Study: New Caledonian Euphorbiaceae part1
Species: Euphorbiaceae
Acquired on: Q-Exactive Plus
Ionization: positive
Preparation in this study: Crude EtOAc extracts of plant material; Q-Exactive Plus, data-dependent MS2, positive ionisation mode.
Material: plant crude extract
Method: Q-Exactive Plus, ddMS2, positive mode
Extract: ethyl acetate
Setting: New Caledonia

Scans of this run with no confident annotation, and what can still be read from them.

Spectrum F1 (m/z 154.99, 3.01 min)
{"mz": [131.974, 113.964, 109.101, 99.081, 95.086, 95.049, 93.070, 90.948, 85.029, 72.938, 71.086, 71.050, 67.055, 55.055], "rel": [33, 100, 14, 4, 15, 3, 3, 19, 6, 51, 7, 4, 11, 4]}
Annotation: Probably not a sample metabolite as such: iron adduct ion, FeC4H7N2O+.

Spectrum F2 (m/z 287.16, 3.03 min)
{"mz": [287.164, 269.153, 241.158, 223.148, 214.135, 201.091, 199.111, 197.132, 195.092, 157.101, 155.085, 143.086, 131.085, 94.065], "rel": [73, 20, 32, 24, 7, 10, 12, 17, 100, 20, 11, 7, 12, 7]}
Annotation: Fragments with one fitting formula: 131.085 C10H11+, 94.065 C6H8N+.

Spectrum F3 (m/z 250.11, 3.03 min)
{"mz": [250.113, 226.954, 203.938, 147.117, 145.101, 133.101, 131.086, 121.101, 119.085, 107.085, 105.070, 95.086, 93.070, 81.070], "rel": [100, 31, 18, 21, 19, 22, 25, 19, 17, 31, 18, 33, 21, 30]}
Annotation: Fragments with one fitting formula: 131.086 C10H11+, 119.085 C9H11+, 107.085 C8H11+, 105.070 C8H9+, 95.086 C7H11+, 93.070 C7H9+, 81.070 C6H9+.

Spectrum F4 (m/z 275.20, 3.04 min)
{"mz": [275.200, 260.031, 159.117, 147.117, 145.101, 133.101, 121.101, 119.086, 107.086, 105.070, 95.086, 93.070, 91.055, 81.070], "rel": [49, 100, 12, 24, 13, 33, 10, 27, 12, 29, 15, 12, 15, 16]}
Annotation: Fragments with one fitting formula: 119.086 C9H11+, 107.086 C8H11+, 105.070 C8H9+, 95.086 C7H11+, 93.070 C7H9+, 91.055 C7H7+, 81.070 C6H9+.

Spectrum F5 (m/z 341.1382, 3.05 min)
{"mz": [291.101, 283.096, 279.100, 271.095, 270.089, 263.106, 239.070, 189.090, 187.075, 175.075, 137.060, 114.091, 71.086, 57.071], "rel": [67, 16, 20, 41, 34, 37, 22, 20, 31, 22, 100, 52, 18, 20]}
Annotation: Fragments with one fitting formula: 114.091 C6H12NO+, 71.086 C5H11+, 57.071 C4H9+.

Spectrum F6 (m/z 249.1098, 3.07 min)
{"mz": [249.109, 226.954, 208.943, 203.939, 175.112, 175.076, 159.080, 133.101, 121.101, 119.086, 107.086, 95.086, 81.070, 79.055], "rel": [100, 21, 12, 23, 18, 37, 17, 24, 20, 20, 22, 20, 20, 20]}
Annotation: Fragments with one fitting formula: 119.086 C9H11+, 107.086 C8H11+, 95.086 C7H11+, 81.070 C6H9+, 79.055 C6H7+.

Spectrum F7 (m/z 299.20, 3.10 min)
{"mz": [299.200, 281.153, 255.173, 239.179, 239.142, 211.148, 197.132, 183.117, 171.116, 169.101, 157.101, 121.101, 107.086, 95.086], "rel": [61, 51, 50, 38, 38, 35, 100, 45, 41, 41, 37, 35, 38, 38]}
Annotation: Fragments with one fitting formula: 169.101 C13H13+, 157.101 C12H13+, 107.086 C8H11+, 95.086 C7H11+.

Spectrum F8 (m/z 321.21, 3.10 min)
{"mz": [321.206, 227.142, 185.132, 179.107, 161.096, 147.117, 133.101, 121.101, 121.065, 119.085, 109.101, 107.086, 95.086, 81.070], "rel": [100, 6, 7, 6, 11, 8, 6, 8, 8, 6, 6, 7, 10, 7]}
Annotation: Fragments with one fitting formula: 119.085 C9H11+, 109.101 C8H13+, 107.086 C8H11+, 95.086 C7H11+, 81.070 C6H9+.

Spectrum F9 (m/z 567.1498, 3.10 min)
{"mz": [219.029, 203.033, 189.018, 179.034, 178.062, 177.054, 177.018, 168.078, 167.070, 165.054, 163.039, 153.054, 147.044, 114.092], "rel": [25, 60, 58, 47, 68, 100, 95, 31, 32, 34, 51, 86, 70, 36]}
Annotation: Fragments with one fitting formula: 114.092 C6H12NO+.

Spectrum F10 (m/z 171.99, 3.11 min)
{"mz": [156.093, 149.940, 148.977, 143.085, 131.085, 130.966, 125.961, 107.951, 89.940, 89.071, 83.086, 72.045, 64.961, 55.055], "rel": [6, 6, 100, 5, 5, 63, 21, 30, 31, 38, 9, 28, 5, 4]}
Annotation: Reads as inorganic or metal-containing ion.

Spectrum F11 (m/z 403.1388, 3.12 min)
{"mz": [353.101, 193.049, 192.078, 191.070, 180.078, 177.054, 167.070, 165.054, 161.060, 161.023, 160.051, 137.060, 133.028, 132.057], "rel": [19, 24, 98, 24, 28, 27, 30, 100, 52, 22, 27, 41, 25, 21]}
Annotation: No confident match or formula.

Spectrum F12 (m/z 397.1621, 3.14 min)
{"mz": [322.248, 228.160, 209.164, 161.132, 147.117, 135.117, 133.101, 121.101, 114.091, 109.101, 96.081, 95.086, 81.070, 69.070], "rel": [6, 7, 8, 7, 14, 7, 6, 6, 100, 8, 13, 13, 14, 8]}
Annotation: Fragments with one fitting formula: 161.132 C12H17+, 114.091 C6H12NO+, 109.101 C8H13+, 96.081 C6H10N+, 95.086 C7H11+, 81.070 C6H9+, 69.070 C5H9+.

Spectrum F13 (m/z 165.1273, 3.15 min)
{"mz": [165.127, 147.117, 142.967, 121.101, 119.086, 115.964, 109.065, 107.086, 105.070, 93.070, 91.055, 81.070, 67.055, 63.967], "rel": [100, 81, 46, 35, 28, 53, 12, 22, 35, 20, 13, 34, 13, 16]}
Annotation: Fragments with one fitting formula: 119.086 C9H11+, 109.065 C7H9O+, 107.086 C8H11+, 105.070 C8H9+, 93.070 C7H9+, 91.055 C7H7+, 81.070 C6H9+, 67.055 C5H7+. Commonly read as 91.055 (benzyl or tropylium), though other structures fit.

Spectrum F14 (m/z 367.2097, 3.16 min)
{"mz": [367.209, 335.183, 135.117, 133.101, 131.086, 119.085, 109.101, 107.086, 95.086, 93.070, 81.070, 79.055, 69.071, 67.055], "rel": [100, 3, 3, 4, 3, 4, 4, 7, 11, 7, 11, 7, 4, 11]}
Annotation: Fragments with one fitting formula: 131.086 C10H11+, 119.085 C9H11+, 109.101 C8H13+, 107.086 C8H11+, 95.086 C7H11+, 93.070 C7H9+, 81.070 C6H9+, 79.055 C6H7+, 69.071 C5H9+, 67.055 C5H7+.

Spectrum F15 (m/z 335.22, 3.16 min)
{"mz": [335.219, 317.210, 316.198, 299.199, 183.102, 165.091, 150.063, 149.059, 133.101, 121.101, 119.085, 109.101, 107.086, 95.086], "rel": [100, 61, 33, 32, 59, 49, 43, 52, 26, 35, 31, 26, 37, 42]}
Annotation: Fragments with one fitting formula: 119.085 C9H11+, 109.101 C8H13+, 107.086 C8H11+, 95.086 C7H11+.
